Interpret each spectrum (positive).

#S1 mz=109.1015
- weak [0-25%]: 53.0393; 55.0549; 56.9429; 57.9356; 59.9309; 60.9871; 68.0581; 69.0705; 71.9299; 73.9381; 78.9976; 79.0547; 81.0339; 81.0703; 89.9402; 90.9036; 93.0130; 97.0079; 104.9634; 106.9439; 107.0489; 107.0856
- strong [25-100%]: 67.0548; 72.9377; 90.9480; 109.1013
Ion formula probably C8H13+. Much of the strong signal is not assigned to this ion. Elutes at 392 s.

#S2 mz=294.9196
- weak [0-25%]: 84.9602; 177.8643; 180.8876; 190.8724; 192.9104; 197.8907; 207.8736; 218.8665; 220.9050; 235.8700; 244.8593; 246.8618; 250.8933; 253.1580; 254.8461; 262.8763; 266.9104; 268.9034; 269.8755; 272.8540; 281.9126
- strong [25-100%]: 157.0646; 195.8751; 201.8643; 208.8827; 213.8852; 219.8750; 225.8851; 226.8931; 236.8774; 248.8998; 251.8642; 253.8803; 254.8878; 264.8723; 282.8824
Likely inorganic or metal-containing ion. Estimated probability 0.80. Elutes at 398 s.

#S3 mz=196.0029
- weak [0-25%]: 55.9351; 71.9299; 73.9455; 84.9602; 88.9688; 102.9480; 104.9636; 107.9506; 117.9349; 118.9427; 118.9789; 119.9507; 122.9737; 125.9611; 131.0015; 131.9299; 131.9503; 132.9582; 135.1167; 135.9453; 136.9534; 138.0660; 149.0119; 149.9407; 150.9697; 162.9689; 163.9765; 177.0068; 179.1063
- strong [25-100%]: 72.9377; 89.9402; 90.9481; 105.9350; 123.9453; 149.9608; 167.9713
Likely inorganic or metal-containing ion. Estimated probability 0.80. Elutes at 400 s.

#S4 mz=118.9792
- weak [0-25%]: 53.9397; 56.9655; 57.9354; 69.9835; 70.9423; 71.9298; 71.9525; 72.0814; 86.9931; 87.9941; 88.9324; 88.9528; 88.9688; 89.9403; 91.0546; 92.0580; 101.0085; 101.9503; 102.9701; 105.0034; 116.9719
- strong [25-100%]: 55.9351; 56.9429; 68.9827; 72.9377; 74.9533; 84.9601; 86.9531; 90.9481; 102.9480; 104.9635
Likely inorganic or metal-containing ion. Estimated probability 0.80. Elutes at 402 s.

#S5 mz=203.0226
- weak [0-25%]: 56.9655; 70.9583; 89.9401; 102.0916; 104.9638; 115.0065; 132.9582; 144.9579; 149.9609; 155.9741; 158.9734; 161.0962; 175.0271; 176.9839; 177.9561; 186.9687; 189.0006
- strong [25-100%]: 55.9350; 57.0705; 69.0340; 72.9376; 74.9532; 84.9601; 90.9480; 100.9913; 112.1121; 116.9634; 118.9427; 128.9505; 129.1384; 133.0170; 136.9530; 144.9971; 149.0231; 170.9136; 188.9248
Likely inorganic or metal-containing ion. Estimated probability 0.80. Elutes at 404 s.

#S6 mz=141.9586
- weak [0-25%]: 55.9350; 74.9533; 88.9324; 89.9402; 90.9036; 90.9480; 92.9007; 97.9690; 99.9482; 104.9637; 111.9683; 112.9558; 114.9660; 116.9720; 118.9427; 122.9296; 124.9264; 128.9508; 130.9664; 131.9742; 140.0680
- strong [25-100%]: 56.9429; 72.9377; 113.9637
Likely inorganic or metal-containing ion. Estimated probability 0.80. Elutes at 405 s.

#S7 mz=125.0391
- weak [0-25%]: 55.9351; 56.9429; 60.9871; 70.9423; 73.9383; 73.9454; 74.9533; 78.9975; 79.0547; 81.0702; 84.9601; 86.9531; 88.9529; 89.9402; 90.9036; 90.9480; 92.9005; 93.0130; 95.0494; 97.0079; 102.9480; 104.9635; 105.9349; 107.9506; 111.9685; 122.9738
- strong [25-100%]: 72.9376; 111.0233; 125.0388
Precursor loses C2H4 to 97.0079, CH4O to 93.0130, C2H6O to 78.9975. Formula: undetermined. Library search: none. Elutes at 406 s.

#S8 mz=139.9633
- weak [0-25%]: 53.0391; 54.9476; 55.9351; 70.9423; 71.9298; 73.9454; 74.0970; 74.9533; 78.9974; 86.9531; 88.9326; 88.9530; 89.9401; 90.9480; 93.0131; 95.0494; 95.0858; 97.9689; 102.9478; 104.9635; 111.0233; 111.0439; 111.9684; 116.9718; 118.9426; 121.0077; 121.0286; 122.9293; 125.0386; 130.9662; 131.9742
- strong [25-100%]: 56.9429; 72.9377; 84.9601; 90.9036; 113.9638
Likely inorganic or metal-containing ion. Estimated probability 0.80. Elutes at 407 s.

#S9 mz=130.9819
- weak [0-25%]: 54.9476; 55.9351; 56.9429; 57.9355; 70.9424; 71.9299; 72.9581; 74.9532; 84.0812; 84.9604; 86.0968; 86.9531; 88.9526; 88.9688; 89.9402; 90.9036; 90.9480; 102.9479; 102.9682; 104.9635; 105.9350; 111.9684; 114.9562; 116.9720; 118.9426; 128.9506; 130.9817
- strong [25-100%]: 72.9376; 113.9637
Likely inorganic or metal-containing ion. Estimated probability 0.80. Elutes at 407 s.

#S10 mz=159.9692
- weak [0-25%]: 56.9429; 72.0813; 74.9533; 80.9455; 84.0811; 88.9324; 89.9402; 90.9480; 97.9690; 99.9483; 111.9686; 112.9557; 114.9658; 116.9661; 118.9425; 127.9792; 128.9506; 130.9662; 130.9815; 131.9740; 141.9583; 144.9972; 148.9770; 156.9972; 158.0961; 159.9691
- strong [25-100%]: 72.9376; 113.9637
Likely inorganic or metal-containing ion. Estimated probability 0.80. Elutes at 407 s.

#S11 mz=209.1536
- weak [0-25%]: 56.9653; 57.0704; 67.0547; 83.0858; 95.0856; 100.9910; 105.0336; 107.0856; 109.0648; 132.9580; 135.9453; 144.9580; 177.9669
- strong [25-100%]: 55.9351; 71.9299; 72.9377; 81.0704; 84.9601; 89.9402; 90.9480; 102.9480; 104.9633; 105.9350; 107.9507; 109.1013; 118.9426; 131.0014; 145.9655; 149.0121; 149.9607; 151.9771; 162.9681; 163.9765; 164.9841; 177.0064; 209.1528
Ion formula probably C13H21O2+. Much of the strong signal is not assigned to this ion. Elutes at 407 s.

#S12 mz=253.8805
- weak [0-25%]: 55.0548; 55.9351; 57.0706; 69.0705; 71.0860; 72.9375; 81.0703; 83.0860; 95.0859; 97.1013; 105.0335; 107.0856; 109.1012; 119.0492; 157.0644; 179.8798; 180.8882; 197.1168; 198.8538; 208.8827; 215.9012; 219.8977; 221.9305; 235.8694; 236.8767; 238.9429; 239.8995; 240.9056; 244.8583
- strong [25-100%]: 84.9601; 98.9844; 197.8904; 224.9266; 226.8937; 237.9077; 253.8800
Likely inorganic or metal-containing ion. Estimated probability 0.80. Elutes at 407 s.

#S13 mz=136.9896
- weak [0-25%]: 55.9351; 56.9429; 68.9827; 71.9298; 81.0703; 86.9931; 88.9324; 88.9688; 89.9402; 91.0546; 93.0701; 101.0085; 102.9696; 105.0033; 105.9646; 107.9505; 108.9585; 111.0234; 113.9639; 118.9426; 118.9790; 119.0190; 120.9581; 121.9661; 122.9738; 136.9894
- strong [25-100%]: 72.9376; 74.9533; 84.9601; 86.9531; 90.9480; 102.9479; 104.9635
Likely inorganic or metal-containing ion. Estimated probability 0.80. Elutes at 408 s.

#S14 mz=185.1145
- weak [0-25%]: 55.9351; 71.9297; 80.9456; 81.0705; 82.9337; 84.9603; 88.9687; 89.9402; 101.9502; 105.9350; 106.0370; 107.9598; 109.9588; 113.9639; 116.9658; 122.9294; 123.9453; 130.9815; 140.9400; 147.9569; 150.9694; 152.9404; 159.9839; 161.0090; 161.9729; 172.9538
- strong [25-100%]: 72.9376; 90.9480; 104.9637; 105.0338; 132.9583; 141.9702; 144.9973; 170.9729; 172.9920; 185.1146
Formula: undetermined. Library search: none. Elutes at 408 s.

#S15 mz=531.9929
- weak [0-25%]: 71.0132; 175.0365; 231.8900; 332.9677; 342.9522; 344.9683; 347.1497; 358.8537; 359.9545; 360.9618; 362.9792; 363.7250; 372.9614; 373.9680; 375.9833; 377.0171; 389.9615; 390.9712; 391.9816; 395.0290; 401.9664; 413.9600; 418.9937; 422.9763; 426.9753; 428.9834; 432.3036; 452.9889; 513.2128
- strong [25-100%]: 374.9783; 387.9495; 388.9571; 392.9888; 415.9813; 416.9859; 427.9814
Likely inorganic or metal-containing ion. Estimated probability 0.80. Elutes at 410 s.

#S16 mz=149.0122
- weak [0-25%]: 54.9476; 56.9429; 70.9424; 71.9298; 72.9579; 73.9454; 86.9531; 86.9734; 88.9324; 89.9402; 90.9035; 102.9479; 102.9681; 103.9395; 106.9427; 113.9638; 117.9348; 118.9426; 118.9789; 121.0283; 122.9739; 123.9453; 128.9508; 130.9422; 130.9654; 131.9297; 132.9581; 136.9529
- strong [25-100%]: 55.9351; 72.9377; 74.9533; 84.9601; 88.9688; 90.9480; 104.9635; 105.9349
Likely inorganic or metal-containing ion. Estimated probability 0.80. Elutes at 411 s.

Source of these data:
Organism: Nelumbo nucifera
Instrument: Q Exactive
Study design: Lotus leaf (Nelumbinis Folium) was analysed by LC-MS/MS for a GNPS molecular networking workshop.
Method: Q Exactive
Material: leaf
Study: Workshop molecular network
